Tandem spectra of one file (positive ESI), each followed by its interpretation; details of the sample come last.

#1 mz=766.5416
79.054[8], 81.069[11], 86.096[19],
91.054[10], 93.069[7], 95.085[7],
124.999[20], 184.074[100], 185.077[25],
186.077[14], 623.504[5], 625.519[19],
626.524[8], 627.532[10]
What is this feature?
Ion formula probably C43H77NO8P+. A better scan would help confirm this. RT 6.3 min.
Fragment ions: 627.532 C41H71O4+; 625.519 C41H69O4+; 95.085 C7H11+; 93.069 C7H9+; 91.054 C7H7+; 86.096 C5H12N+; 81.069 C6H9+; 79.054 C6H7+

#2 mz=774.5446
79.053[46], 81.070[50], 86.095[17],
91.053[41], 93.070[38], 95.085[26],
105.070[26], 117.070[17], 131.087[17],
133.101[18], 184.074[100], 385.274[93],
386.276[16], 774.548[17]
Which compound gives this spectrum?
Ion formula probably C45H77NO7P+. RT 6.3 min.
Fragment ions: 774.548 C45H77NO7P+ precursor; 385.274 C25H37O3+; 133.101 C10H13+; 117.070 C9H9+; 105.070 C8H9+; 95.085 C7H11+; 93.070 C7H9+; 91.053 C7H7+; 86.095 C5H12N+; 81.070 C6H9+; 79.053 C6H7+

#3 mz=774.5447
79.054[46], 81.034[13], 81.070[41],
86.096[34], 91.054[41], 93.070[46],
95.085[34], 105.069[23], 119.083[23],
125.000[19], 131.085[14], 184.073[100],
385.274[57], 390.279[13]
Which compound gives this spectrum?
Ion formula probably C45H77NO7P+. Likely class: Glycerophospholipids. RT 6.3 min.
Fragment ions: 131.085 C10H11+; 119.083 C9H11+; 105.069 C8H9+; 95.085 C7H11+; 93.070 C7H9+; 91.054 C7H7+; 86.096 C5H12N+; 81.070 C6H9+; 81.034 C5H5O+; 79.054 C6H7+

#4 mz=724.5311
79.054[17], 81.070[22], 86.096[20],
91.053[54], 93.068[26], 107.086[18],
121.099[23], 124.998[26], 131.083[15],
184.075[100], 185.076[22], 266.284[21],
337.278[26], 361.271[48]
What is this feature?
Ion formula probably C41H75NO7P+. RT 6.4 min.
Fragment ions: 361.271 C23H37O3+; 266.284 C18H36N+; 131.083 C10H11+; 121.099 C9H13+; 107.086 C8H11+; 93.068 C7H9+; 91.053 C7H7+; 86.096 C5H12N+; 81.070 C6H9+; 79.054 C6H7+

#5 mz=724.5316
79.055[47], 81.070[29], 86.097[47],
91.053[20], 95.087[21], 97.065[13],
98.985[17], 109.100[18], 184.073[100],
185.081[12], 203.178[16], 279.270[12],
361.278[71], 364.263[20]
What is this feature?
Ion formula probably C41H75NO7P+. RT 6.4 min.
Fragment ions: 203.178 C15H23+; 185.081 C9H13O4+; 109.100 C8H13+; 98.985 H4O4P+; 97.065 C6H9O+; 91.053 C7H7+; 86.097 C5H12N+; 81.070 C6H9+; 79.055 C6H7+

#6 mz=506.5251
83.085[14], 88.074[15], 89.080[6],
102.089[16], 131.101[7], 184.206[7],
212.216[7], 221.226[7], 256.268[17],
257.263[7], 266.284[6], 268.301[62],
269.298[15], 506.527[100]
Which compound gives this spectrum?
C34H68NO+; most likely C34H67NO as [M+H]+. No structure assigned. A better scan would help confirm this. RT 7.0 min.
Fragment ions: 506.527 C34H68NO+ precursor; 268.301 C18H38N+; 266.284 C18H36N+; 221.226 C16H29+; 184.206 C12H26N+; 88.074 C4H10NO+; 83.085 C6H11+
Chance of each structure for C34H67NO [M+H]+: N-[(Z)-octadec-9-enyl]hexadecanamide, CCCCCCCCC=CCCCCCCCCNC(=O)CCCCCCCCCCCCCCC (0.31); other (0.69)

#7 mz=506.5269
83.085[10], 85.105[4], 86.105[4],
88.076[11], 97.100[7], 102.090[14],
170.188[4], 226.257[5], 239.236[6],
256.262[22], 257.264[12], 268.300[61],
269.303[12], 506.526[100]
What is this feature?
[M+H]+ of C34H67NO; a weak lead is N-[(Z)-octadec-9-enyl]hexadecanamide, CCCCCCCCC=CCCCCCCCCNC(=O)CCCCCCCCCCCCCCC or something close to it. RT 7.1 min.
Fragment ions: 506.526 C34H68NO+ precursor; 268.300 C18H38N+; 256.262 C16H34NO+; 239.236 C16H31O+; 170.188 C11H24N+; 102.090 C5H12NO+; 97.100 C7H13+; 88.076 C4H10NO+; 83.085 C6H11+
Chance of each structure for C34H67NO [M+H]+: N-[(Z)-octadec-9-enyl]hexadecanamide, CCCCCCCCC=CCCCCCCCCNC(=O)CCCCCCCCCCCCCCC (0.56); other (0.44)

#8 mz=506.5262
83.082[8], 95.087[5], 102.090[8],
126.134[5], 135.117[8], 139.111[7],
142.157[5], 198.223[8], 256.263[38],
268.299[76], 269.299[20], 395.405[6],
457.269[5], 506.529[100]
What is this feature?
C34H68NO+; most likely C34H67NO as [M+H]+. No structure assigned. A better scan would help confirm this. RT 7.1 min.
Fragment ions: 506.529 C34H68NO+ precursor; 268.299 C18H38N+; 256.263 C16H34NO+; 142.157 C9H20N+; 139.111 C9H15O+; 135.117 C10H15+; 102.090 C5H12NO+; 95.087 C7H11+
Chance of each structure for C34H67NO [M+H]+: N-[(Z)-octadec-9-enyl]hexadecanamide, CCCCCCCCC=CCCCCCCCCNC(=O)CCCCCCCCCCCCCCC (0.33); other (0.67)

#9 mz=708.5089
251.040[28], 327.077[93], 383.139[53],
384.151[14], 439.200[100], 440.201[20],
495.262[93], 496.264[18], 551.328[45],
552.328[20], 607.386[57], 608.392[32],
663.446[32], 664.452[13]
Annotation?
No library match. No formula scored well. Neutral losses: C2H7N to 663.446. RT 7.1 min.

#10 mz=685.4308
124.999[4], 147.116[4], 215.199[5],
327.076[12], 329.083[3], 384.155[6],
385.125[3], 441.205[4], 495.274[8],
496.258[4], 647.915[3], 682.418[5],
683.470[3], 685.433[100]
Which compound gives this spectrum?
Ion formula probably C42H63NaO4P+. Another ion of the same compound would help confirm this. RT 7.1 min.

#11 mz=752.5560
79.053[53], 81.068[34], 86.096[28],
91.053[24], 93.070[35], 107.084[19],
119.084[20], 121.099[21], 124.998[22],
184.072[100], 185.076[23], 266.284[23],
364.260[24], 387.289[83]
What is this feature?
Ion formula probably C43H79NO7P+. RT 7.5 min.
Fragment ions: 387.289 C25H39O3+; 266.284 C18H36N+; 119.084 C9H11+; 107.084 C8H11+; 93.070 C7H9+; 91.053 C7H7+; 86.096 C5H12N+; 81.068 C6H9+; 79.053 C6H7+

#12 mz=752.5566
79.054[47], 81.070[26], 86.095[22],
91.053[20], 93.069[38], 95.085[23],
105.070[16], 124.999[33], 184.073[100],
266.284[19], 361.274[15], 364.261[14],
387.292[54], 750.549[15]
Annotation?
Ion formula probably C43H79NO7P+. RT 7.6 min.
Fragment ions: 361.274 C23H37O3+; 266.284 C18H36N+; 105.070 C8H9+; 95.085 C7H11+; 93.069 C7H9+; 91.053 C7H7+; 86.095 C5H12N+; 81.070 C6H9+; 79.054 C6H7+

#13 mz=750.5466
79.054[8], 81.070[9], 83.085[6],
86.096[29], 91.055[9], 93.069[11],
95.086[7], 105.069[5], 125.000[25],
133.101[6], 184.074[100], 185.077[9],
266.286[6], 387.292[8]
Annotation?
Ion formula probably C43H77NO7P+. RT 7.9 min.
Fragment ions: 133.101 C10H13+; 105.069 C8H9+; 95.086 C7H11+; 93.069 C7H9+; 91.055 C7H7+; 86.096 C5H12N+; 83.085 C6H11+; 81.070 C6H9+; 79.054 C6H7+

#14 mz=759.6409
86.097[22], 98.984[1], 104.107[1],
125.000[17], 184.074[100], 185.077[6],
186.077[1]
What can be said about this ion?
Likely the lipid SM 38:1;O2 (C43H87N2O6P, [M+H]+). A better scan would help confirm this. RT 8.2 min.
Fragment ions: 86.097 C5H12N+

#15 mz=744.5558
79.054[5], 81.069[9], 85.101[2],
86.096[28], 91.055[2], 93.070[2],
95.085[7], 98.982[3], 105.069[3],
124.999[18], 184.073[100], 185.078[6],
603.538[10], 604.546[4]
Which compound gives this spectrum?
Ion formula probably C41H79NO8P+. A better scan would help confirm this. RT 8.3 min.
Fragment ions: 95.085 C7H11+; 86.096 C5H12N+; 81.069 C6H9+; 79.054 C6H7+

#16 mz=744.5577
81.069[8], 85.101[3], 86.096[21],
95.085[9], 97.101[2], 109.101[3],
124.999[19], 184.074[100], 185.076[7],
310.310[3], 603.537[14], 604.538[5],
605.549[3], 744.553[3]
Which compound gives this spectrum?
Ion formula probably C41H79NO8P+. A better scan would help confirm this. RT 8.4 min.
Fragment ions: 744.553 C41H79NO8P+ precursor; 95.085 C7H11+; 86.096 C5H12N+; 81.069 C6H9+

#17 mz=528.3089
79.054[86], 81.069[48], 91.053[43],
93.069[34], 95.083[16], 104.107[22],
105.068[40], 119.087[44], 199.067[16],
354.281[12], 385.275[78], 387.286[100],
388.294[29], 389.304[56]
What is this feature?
The ion is C27H47NO7P+. A better scan would help confirm this. RT 8.6 min.
Fragment ions: 389.304 C25H41O3+; 388.294 C21H43NO3P+; 387.286 C25H39O3+; 385.275 C25H37O3+; 105.068 C8H9+; 104.107 C5H14NO+; 93.069 C7H9+; 91.053 C7H7+; 81.069 C6H9+; 79.054 C6H7+

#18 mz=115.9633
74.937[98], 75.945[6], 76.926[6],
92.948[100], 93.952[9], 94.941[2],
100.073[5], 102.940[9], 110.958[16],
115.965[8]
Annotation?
Reads as inorganic or metal-containing ion. RT 8.8 min.

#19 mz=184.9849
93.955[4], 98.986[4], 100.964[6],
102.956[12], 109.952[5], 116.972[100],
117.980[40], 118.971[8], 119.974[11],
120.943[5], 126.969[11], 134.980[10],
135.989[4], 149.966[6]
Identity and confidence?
Reads as inorganic or metal-containing ion. RT 8.8 min.

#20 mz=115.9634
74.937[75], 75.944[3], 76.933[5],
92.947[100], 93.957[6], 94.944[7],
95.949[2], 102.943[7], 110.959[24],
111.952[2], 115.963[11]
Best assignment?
Reads as inorganic or metal-containing ion. RT 8.8 min.

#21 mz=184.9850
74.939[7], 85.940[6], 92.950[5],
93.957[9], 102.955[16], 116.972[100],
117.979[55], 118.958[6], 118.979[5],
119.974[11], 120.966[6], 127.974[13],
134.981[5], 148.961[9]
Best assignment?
Reads as inorganic or metal-containing ion. A better scan would help confirm this. RT 8.9 min.

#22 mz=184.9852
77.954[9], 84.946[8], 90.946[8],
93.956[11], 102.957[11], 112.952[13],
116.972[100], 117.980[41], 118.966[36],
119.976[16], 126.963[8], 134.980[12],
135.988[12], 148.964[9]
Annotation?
Reads as inorganic or metal-containing ion. RT 8.9 min.

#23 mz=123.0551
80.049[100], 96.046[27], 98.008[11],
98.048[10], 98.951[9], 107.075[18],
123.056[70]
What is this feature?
[M+H]+ of C6H6N2O; best candidate, uncertain: Nicotinamide, NC(=O)c1cccnc1. Likely class: Pyridines and derivatives. RT 8.9 min.
Fragment ions: 123.056 C6H7N2O+ precursor; 80.049 C5H6N+
Chance of each structure for C6H6N2O [M+H]+: Nicotinamide, NC(=O)c1cccnc1 (0.50); Isonicotinamide, NC(=O)c1ccncc1 (0.17); other (0.33)

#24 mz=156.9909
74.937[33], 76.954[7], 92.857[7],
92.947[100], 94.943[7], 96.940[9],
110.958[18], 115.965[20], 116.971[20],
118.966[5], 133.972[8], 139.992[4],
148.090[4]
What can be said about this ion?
Reads as inorganic or metal-containing ion. RT 8.9 min.

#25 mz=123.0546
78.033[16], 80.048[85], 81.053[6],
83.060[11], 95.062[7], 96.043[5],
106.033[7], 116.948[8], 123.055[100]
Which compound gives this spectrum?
[M+H]+ of C6H6N2O, probably Nicotinamide, NC(=O)c1cccnc1. RT 8.9 min.
Fragment ions: 123.055 C6H7N2O+ precursor; 96.043 C5H6NO+; 80.048 C5H6N+; 78.033 C5H4N+
Chance of each structure for C6H6N2O [M+H]+: Nicotinamide, NC(=O)c1cccnc1 (0.88); other (0.12)

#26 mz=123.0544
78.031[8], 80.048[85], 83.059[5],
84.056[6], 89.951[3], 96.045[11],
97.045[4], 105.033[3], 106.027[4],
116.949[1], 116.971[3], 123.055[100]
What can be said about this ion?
[M+H]+ of C6H6N2O, probably Nicotinamide, NC(=O)c1cccnc1. RT 9.0 min.
Fragment ions: 123.055 C6H7N2O+ precursor; 106.027 C6H4NO+; 96.045 C5H6NO+; 80.048 C5H6N+
Chance of each structure for C6H6N2O [M+H]+: Nicotinamide, NC(=O)c1cccnc1 (0.88); other (0.12)

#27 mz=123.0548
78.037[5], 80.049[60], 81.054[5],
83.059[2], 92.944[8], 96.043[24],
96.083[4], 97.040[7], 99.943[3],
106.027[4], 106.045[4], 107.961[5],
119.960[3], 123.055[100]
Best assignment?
[M+H]+ of C6H6N2O, probably Nicotinamide, NC(=O)c1cccnc1. Likely class: Pyridines and derivatives. RT 9.0 min.
Fragment ions: 123.055 C6H7N2O+ precursor; 106.027 C6H4NO+; 97.040 C4H5N2O+; 96.043 C5H6NO+; 80.049 C5H6N+
Chance of each structure for C6H6N2O [M+H]+: Nicotinamide, NC(=O)c1cccnc1 (0.87); other (0.13)

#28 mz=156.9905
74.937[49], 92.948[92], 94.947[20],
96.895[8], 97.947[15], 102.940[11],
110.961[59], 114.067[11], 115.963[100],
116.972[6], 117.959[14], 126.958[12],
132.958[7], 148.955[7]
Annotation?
Reads as inorganic or metal-containing ion. RT 9.0 min.

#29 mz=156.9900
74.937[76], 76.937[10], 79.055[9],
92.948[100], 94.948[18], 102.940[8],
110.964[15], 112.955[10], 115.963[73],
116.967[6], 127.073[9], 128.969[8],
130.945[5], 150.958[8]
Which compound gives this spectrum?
Reads as inorganic or metal-containing ion. RT 9.0 min.

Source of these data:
Sample origin: Mus musculus
Acquired on: maXis
Preparation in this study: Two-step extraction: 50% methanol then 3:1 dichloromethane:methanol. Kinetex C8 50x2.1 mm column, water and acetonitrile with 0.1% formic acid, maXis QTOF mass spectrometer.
This injection: material: heart tissue; health: uninfected control
Project: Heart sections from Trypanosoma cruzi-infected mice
